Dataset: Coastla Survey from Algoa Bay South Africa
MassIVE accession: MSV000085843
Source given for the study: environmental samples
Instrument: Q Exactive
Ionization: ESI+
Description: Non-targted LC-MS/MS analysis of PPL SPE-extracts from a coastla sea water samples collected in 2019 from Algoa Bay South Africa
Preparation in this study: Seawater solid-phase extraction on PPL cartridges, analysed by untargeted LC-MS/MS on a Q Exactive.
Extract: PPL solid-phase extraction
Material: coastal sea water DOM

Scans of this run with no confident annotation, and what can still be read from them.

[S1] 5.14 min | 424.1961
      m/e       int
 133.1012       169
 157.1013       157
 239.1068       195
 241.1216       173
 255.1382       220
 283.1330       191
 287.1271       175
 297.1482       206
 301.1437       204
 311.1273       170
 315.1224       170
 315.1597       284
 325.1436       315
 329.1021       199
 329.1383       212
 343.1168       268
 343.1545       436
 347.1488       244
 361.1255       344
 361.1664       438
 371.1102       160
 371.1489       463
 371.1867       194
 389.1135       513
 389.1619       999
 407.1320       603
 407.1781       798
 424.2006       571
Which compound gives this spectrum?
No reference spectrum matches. No confident formula. Low-mass fragments fit 157.1013 C12H13+.

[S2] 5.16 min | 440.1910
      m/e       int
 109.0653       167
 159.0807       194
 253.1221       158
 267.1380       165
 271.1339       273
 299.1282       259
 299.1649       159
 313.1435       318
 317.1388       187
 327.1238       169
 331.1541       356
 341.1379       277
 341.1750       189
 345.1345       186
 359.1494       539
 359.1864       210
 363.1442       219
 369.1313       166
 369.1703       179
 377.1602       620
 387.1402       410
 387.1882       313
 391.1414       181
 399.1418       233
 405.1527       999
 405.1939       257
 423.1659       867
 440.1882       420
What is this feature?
Composition C21H30NO9+; not identified further. Confidence 1.00.
Annotated peaks: 109.0653 C7H9O+ | 159.0807 C11H11O+ | 267.1380 C18H19O2+ | 271.1339 C17H19O3+ | 299.1282 C18H19O4+ | 299.1649 C19H23O3+ | 313.1435 C19H21O4+ | 317.1388 C18H21O5+ | 327.1238 C19H19O5+ | 331.1541 C19H23O5+ | 341.1379 C20H21O5+ | 345.1345 C19H21O6+ | 359.1494 C20H23O6+ | 363.1442 C19H23O7+ | 377.1602 C20H25O7+ | 387.1882 C18H29NO8+• | 423.1659 C21H27O9+ | 440.1882 C21H30NO9+ (precursor)

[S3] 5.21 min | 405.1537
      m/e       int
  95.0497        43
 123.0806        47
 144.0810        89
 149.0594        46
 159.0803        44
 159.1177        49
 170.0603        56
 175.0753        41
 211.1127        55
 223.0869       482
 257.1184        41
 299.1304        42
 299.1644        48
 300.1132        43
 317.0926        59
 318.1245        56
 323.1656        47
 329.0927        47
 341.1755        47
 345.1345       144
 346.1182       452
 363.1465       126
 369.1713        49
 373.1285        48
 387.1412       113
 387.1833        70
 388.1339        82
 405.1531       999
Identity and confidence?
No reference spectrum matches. No confident formula. Losses from the precursor: CH4O to 373.1285, C2H4O2 to 345.1345. Low-mass fragments fit 144.0810 C10H10N+, 123.0806 C8H11O+, 95.0497 C6H7O+.

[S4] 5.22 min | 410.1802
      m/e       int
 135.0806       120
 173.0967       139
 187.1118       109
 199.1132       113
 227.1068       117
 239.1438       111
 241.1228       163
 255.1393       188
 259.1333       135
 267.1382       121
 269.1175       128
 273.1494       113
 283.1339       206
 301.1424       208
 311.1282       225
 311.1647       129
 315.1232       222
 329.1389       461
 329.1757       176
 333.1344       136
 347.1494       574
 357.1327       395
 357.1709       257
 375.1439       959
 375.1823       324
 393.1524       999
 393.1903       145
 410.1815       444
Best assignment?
C20H28NO8+; most likely C20H24O8 as [M+NH4]+. No structure assigned. Confidence 0.92.
Annotated peaks: 173.0967 C12H13O+ | 187.1118 C13H15O+ | 227.1068 C15H15O2+ | 239.1438 C17H19O+ | 241.1228 C16H17O2+ | 255.1393 C17H19O2+ | 259.1333 C16H19O3+ | 267.1382 C18H19O2+ | 269.1175 C17H17O3+ | 273.1494 C17H21O3+ | 283.1339 C18H19O3+ | 311.1282 C19H19O4+ | 315.1232 C18H19O5+ | 329.1389 C19H21O5+ | 333.1344 C18H21O6+ | 347.1494 C19H23O6+ | 357.1327 C20H21O6+ | 375.1439 C20H23O7+ | 410.1815 C20H28NO8+ (precursor)

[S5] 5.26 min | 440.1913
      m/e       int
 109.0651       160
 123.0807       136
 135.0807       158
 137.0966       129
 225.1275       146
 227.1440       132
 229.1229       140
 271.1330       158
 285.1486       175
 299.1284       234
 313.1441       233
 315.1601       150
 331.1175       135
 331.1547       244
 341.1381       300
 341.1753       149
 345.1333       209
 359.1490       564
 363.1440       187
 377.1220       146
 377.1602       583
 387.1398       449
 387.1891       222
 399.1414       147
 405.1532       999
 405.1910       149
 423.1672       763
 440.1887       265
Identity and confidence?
Composition C21H30NO9+; not identified further. Confidence 1.00.
Annotated peaks: 109.0651 C7H9O+ | 123.0807 C8H11O+ | 137.0966 C9H13O+ | 225.1275 C16H17O+ | 227.1440 C16H19O+ | 229.1229 C15H17O2+ | 271.1330 C17H19O3+ | 285.1486 C18H21O3+ | 299.1284 C18H19O4+ | 313.1441 C19H21O4+ | 315.1601 C19H23O4+ | 331.1175 C18H19O6+ | 331.1547 C19H23O5+ | 341.1381 C20H21O5+ | 345.1333 C19H21O6+ | 359.1490 C20H23O6+ | 363.1440 C19H23O7+ | 377.1602 C20H25O7+ | 387.1891 C18H29NO8+• | 423.1672 C21H27O9+ | 440.1887 C21H30NO9+ (precursor)

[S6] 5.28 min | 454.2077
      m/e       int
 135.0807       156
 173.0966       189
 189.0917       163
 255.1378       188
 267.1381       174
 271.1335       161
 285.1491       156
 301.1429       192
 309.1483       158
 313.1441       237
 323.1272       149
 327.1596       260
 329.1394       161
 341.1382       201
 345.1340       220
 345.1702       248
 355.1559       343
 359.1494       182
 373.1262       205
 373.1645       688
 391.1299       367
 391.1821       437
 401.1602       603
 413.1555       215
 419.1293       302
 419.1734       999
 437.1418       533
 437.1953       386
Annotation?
C22H32NO9+; most likely C22H28O9 as [M+NH4]+. No structure assigned. Class: Prenol lipids. Confidence 0.92.
Annotated peaks: 173.0966 C12H13O+ | 189.0917 C12H13O2+ | 255.1378 C17H19O2+ | 271.1335 C17H19O3+ | 285.1491 C18H21O3+ | 301.1429 C18H21O4+ | 309.1483 C20H21O3+ | 313.1441 C19H21O4+ | 323.1272 C20H19O4+ | 327.1596 C20H23O4+ | 329.1394 C19H21O5+ | 341.1382 C20H21O5+ | 345.1340 C19H21O6+ | 345.1702 C20H25O5+ | 355.1559 C21H23O5+ | 359.1494 C20H23O6+ | 373.1645 C21H25O6+ | 401.1602 C22H25O7+

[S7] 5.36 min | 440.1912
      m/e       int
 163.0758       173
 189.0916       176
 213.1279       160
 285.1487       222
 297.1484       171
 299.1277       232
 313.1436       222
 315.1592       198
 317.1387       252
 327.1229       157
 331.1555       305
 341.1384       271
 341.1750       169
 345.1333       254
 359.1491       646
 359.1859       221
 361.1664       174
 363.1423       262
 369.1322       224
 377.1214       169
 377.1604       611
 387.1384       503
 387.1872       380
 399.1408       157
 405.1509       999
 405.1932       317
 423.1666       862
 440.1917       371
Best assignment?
C21H30NO9+; most likely C21H26O9 as [M+NH4]+. No structure assigned. Confidence 0.94.
Annotated peaks: 163.0758 C10H11O2+ | 189.0916 C12H13O2+ | 213.1279 C15H17O+ | 285.1487 C18H21O3+ | 297.1484 C19H21O3+ | 299.1277 C18H19O4+ | 313.1436 C19H21O4+ | 315.1592 C19H23O4+ | 317.1387 C18H21O5+ | 327.1229 C19H19O5+ | 331.1555 C19H23O5+ | 341.1384 C20H21O5+ | 345.1333 C19H21O6+ | 359.1491 C20H23O6+ | 361.1664 C20H25O6+ | 377.1604 C20H25O7+ | 423.1666 C21H27O9+ | 440.1917 C21H30NO9+ (precursor)

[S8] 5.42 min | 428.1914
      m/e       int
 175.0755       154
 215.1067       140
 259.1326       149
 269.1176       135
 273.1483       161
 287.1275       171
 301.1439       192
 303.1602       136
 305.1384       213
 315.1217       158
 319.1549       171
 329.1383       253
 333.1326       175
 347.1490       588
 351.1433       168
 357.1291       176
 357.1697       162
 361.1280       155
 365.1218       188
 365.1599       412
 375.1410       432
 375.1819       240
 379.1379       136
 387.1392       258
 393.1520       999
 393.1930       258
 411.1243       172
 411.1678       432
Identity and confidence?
C20H30NO9+; most likely C20H26O9 as [M+NH4]+. No structure assigned. A better scan would help confirm this. Confidence 0.93.
Annotated peaks: 175.0755 C11H11O2+ | 215.1067 C14H15O2+ | 259.1326 C16H19O3+ | 269.1176 C17H17O3+ | 273.1483 C17H21O3+ | 287.1275 C17H19O4+ | 301.1439 C18H21O4+ | 303.1602 C18H23O4+ | 305.1384 C17H21O5+ | 319.1549 C18H23O5+ | 329.1383 C19H21O5+ | 333.1326 C18H21O6+ | 347.1490 C19H23O6+ | 351.1433 C18H23O7+ | 361.1280 C19H21O7+ | 365.1599 C19H25O7+

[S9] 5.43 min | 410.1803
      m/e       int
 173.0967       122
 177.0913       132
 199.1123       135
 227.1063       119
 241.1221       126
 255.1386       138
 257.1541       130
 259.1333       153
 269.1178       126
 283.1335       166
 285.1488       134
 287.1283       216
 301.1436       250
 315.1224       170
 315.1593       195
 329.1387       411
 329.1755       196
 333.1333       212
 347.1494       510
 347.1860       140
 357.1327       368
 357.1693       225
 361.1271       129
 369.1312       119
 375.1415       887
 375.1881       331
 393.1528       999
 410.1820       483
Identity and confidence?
C20H28NO8+; most likely C20H24O8 as [M+NH4]+. No structure assigned. Confidence 0.93.
Annotated peaks: 173.0967 C12H13O+ | 177.0913 C11H13O2+ | 199.1123 C14H15O+ | 227.1063 C15H15O2+ | 241.1221 C16H17O2+ | 255.1386 C17H19O2+ | 257.1541 C17H21O2+ | 259.1333 C16H19O3+ | 269.1178 C17H17O3+ | 283.1335 C18H19O3+ | 285.1488 C18H21O3+ | 287.1283 C17H19O4+ | 301.1436 C18H21O4+ | 315.1224 C18H19O5+ | 315.1593 C19H23O4+ | 329.1387 C19H21O5+ | 333.1333 C18H21O6+ | 347.1494 C19H23O6+ | 357.1327 C20H21O6+ | 410.1820 C20H28NO8+ (precursor)

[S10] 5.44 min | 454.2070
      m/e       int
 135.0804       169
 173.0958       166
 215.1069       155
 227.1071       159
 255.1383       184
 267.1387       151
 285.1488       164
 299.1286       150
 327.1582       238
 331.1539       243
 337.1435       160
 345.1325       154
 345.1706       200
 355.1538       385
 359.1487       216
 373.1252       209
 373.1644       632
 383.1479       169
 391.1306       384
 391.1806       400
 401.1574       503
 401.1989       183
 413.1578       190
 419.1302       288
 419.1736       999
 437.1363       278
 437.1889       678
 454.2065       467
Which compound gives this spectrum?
Composition C22H32NO9+; not identified further. A better scan would help confirm this.

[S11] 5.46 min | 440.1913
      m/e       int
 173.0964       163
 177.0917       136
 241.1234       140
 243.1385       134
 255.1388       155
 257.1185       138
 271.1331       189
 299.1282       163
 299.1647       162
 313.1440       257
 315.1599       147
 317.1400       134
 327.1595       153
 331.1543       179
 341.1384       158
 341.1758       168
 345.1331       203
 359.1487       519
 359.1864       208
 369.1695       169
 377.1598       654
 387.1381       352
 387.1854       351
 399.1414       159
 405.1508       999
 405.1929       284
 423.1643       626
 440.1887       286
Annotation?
C21H30NO9+; most likely C21H26O9 as [M+NH4]+. No structure assigned. Confidence 0.95.
Annotated peaks: 173.0964 C12H13O+ | 177.0917 C11H13O2+ | 241.1234 C16H17O2+ | 243.1385 C16H19O2+ | 255.1388 C17H19O2+ | 257.1185 C16H17O3+ | 271.1331 C17H19O3+ | 299.1282 C18H19O4+ | 299.1647 C19H23O3+ | 313.1440 C19H21O4+ | 315.1599 C19H23O4+ | 317.1400 C18H21O5+ | 327.1595 C20H23O4+ | 331.1543 C19H23O5+ | 341.1384 C20H21O5+ | 345.1331 C19H21O6+ | 359.1487 C20H23O6+ | 377.1598 C20H25O7+ | 423.1643 C21H27O9+ | 440.1887 C21H30NO9+ (precursor)

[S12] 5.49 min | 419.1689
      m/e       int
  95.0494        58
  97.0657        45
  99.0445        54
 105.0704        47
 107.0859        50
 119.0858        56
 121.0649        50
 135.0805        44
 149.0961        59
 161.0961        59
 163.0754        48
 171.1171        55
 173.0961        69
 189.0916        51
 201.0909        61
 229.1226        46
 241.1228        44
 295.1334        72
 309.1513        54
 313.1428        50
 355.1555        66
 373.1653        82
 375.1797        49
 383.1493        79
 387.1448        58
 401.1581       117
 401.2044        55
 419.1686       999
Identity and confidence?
Tentative composition C22H27O8+. A better scan would help confirm this. Confidence 0.79.
Annotated peaks: 95.0494 C6H7O+ | 97.0657 C6H9O+ | 99.0445 C5H7O2+ | 105.0704 C8H9+ | 107.0859 C8H11+ | 119.0858 C9H11+ | 121.0649 C8H9O+ | 149.0961 C10H13O+ | 161.0961 C11H13O+ | 163.0754 C10H11O2+ | 171.1171 C13H15+ | 173.0961 C12H13O+ | 189.0916 C12H13O2+ | 201.0909 C13H13O2+ | 229.1226 C15H17O2+ | 241.1228 C16H17O2+ | 295.1334 C19H19O3+ | 313.1428 C19H21O4+ | 355.1555 C21H23O5+ | 373.1653 C21H25O6+ | 375.1797 C21H27O6+ | 383.1493 C22H23O6+ | 387.1448 C21H23O7+ | 419.1686 C22H27O8+ (precursor)

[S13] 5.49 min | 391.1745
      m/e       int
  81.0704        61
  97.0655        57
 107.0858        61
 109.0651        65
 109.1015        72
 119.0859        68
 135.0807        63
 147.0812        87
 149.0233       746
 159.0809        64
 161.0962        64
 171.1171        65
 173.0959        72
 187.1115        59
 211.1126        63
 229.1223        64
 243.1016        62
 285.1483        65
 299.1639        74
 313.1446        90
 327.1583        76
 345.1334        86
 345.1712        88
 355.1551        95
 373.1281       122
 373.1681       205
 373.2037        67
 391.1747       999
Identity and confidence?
C21H27O7+; most likely C21H26O7 as [M+H]+. No structure assigned. A better scan would help confirm this. Confidence 0.75.
Annotated peaks: 81.0704 C6H9+ | 97.0655 C6H9O+ | 107.0858 C8H11+ | 109.0651 C7H9O+ | 109.1015 C8H13+ | 119.0859 C9H11+ | 147.0812 C10H11O+ | 149.0233 C8H5O3+ | 159.0809 C11H11O+ | 161.0962 C11H13O+ | 171.1171 C13H15+ | 173.0959 C12H13O+ | 187.1115 C13H15O+ | 211.1126 C15H15O+ | 229.1223 C15H17O2+ | 243.1016 C15H15O3+ | 285.1483 C18H21O3+ | 299.1639 C19H23O3+ | 313.1446 C19H21O4+ | 345.1334 C19H21O6+ | 345.1712 C20H25O5+ | 355.1551 C21H23O5+ | 391.1747 C21H27O7+ (precursor)
Ranked candidates for C21H26O7 [M+H]+: Salvinorin B, COC(=O)C1CC(O)C(=O)C2C1(C)CCC1C(=O)OC(c3ccoc3)CC12C, p=0.16 | not listed, p=0.84

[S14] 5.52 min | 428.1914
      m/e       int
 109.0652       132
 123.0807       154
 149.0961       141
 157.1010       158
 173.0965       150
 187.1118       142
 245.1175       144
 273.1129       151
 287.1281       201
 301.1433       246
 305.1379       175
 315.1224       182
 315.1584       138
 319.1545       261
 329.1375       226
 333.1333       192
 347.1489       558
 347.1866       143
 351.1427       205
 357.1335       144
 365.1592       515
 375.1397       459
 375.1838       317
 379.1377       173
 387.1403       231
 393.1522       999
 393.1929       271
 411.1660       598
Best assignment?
C20H30NO9+; most likely C20H26O9 as [M+NH4]+. No structure assigned. Confidence 0.94.
Annotated peaks: 109.0652 C7H9O+ | 123.0807 C8H11O+ | 149.0961 C10H13O+ | 157.1010 C12H13+ | 173.0965 C12H13O+ | 187.1118 C13H15O+ | 245.1175 C15H17O3+ | 287.1281 C17H19O4+ | 301.1433 C18H21O4+ | 305.1379 C17H21O5+ | 315.1224 C18H19O5+ | 315.1584 C19H23O4+ | 319.1545 C18H23O5+ | 333.1333 C18H21O6+ | 347.1489 C19H23O6+ | 357.1335 C20H21O6+ | 365.1592 C19H25O7+ | 411.1660 C20H27O9+

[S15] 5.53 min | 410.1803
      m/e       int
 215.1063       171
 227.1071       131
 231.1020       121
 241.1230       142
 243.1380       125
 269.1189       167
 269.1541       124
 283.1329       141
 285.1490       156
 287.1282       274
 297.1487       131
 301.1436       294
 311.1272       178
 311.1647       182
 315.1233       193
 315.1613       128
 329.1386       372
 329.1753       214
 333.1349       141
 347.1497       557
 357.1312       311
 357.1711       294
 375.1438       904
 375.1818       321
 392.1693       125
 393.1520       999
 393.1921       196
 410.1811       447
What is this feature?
C20H28NO8+; most likely C20H24O8 as [M+NH4]+. No structure assigned. Confidence 0.95.
Annotated peaks: 215.1063 C14H15O2+ | 227.1071 C15H15O2+ | 231.1020 C14H15O3+ | 241.1230 C16H17O2+ | 243.1380 C16H19O2+ | 269.1541 C18H21O2+ | 283.1329 C18H19O3+ | 285.1490 C18H21O3+ | 287.1282 C17H19O4+ | 297.1487 C19H21O3+ | 301.1436 C18H21O4+ | 311.1272 C19H19O4+ | 315.1233 C18H19O5+ | 329.1386 C19H21O5+ | 333.1349 C18H21O6+ | 347.1497 C19H23O6+ | 375.1438 C20H23O7+ | 410.1811 C20H28NO8+ (precursor)

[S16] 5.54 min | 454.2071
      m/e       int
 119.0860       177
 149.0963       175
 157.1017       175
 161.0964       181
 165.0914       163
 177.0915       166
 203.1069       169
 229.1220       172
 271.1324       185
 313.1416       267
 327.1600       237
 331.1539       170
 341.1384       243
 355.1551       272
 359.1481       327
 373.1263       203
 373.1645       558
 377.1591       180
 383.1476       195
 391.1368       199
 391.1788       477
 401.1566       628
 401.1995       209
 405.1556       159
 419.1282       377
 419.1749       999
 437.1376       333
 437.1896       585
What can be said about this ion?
C22H32NO9+; most likely C22H28O9 as [M+NH4]+. No structure assigned. A better scan would help confirm this. Confidence 0.92.
Annotated peaks: 119.0860 C9H11+ | 149.0963 C10H13O+ | 157.1017 C12H13+ | 161.0964 C11H13O+ | 165.0914 C10H13O2+ | 177.0915 C11H13O2+ | 203.1069 C13H15O2+ | 229.1220 C15H17O2+ | 271.1324 C17H19O3+ | 327.1600 C20H23O4+ | 331.1539 C19H23O5+ | 341.1384 C20H21O5+ | 355.1551 C21H23O5+ | 373.1645 C21H25O6+ | 377.1591 C20H25O7+ | 405.1556 C21H25O8+

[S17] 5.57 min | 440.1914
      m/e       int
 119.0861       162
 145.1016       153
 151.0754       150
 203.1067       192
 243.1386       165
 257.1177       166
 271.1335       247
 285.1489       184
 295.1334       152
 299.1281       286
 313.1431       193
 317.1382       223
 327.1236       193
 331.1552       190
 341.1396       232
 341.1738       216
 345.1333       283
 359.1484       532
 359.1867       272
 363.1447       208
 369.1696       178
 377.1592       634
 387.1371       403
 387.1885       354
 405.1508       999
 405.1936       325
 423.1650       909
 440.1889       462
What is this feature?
Composition C21H30NO9+; not identified further. Confidence 1.00.
Annotated peaks: 119.0861 C9H11+ | 151.0754 C9H11O2+ | 203.1067 C13H15O2+ | 243.1386 C16H19O2+ | 257.1177 C16H17O3+ | 271.1335 C17H19O3+ | 285.1489 C18H21O3+ | 295.1334 C19H19O3+ | 299.1281 C18H19O4+ | 313.1431 C19H21O4+ | 317.1382 C18H21O5+ | 327.1236 C19H19O5+ | 331.1552 C19H23O5+ | 341.1396 C20H21O5+ | 345.1333 C19H21O6+ | 359.1484 C20H23O6+ | 363.1447 C19H23O7+ | 377.1592 C20H25O7+ | 387.1885 C18H29NO8+• | 423.1650 C21H27O9+ | 440.1889 C21H30NO9+ (precursor)

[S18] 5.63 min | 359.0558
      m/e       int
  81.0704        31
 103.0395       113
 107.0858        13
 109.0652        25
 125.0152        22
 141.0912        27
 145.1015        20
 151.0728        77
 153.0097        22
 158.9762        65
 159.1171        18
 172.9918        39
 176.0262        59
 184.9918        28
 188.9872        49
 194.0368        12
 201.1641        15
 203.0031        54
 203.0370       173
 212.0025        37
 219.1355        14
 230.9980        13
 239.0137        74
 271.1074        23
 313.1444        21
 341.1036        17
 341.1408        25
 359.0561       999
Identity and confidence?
C15H17Cl2N2O4+; most likely C15H16Cl2N2O4 as [M+H]+. No structure assigned. Confidence 0.87.
Annotated peaks: 81.0704 C6H9+ | 103.0395 C4H7O3+ | 107.0858 C8H11+ | 109.0652 C7H9O+ | 125.0152 C7H6Cl+ | 141.0912 C8H13O2+ | 153.0097 C8H6ClO+ | 158.9762 C7H5Cl2+ | 172.9918 C8H7Cl2+ | 176.0262 C10H7ClN+ | 184.9918 C9H7Cl2+ | 188.9872 C8H7Cl2O+ | 194.0368 C10H9ClNO+ | 203.0031 C9H9Cl2O+ | 203.0370 C11H8ClN2+ | 212.0025 C10H8Cl2N+ | 230.9980 C10H9Cl2O2+ | 239.0137 C11H9Cl2N2+ | 271.1074 C15H15N2O3+ | 359.0561 C15H17Cl2N2O4+ (precursor)

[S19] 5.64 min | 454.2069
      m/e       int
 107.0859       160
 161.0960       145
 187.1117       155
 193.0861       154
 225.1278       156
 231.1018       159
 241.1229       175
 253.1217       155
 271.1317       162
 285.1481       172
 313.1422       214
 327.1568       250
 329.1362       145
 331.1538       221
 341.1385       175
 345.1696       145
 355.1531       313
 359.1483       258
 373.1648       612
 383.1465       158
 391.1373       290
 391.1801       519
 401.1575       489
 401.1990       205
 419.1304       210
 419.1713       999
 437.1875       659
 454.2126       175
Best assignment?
C22H32NO9+; most likely C22H28O9 as [M+NH4]+. No structure assigned. A better scan would help confirm this. Confidence 0.92.
Annotated peaks: 107.0859 C8H11+ | 161.0960 C11H13O+ | 187.1117 C13H15O+ | 193.0861 C11H13O3+ | 225.1278 C16H17O+ | 231.1018 C14H15O3+ | 241.1229 C16H17O2+ | 285.1481 C18H21O3+ | 331.1538 C19H23O5+ | 341.1385 C20H21O5+ | 345.1696 C20H25O5+ | 359.1483 C20H23O6+ | 373.1648 C21H25O6+ | 419.1713 C22H27O8+ | 454.2126 C22H32NO9+ (precursor)
